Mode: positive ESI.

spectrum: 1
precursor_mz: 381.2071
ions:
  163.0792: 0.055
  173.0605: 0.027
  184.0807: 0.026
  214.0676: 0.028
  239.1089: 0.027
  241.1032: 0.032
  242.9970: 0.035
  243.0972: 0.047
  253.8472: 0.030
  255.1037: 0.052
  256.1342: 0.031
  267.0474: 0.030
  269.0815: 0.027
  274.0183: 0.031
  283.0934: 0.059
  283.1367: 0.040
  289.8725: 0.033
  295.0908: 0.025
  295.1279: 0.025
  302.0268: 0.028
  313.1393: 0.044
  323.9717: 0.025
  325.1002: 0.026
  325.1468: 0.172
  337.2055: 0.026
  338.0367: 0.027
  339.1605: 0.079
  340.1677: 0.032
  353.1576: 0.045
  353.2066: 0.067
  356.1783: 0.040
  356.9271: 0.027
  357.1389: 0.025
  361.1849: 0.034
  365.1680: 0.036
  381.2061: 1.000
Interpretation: Tentative composition C24H29O4+. RT 591 s.

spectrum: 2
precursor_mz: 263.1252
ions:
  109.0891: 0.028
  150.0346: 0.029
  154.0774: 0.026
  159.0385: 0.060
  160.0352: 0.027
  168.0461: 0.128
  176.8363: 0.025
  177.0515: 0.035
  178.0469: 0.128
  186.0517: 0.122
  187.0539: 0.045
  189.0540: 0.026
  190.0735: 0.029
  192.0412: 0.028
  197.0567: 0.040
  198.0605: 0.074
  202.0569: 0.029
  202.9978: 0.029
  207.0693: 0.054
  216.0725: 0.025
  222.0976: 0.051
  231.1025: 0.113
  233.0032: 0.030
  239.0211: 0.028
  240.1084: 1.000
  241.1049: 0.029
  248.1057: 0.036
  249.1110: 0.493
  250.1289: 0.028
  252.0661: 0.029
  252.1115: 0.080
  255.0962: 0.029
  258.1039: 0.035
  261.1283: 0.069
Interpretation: Tentative composition C15H19O4+. This ion alone may not settle the call. Some main peaks are unassigned, so the spectrum may be mixed. RT 592 s.

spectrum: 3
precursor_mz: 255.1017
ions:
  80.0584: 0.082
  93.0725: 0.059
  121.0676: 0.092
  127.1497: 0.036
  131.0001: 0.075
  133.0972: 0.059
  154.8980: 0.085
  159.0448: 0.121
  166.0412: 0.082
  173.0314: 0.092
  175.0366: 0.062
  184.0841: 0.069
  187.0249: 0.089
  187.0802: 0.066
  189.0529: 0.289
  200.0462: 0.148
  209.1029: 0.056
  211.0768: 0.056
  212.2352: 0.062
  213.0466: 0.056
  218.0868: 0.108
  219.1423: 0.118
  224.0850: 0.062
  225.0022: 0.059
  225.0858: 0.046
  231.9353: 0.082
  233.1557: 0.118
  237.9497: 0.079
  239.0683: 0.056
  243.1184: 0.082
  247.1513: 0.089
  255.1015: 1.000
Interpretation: Tentative composition C16H15O3+. RT 596 s.

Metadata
Sample origin: Citrus sinensis
MS platform: maXis 4G
Preparation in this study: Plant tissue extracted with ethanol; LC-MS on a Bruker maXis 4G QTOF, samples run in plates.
Health: Survivor
Hlb disease rating: 1.5
Genotype: rootstock: Sour Orange
Material: Roots
Strain: Parson Brown
Title: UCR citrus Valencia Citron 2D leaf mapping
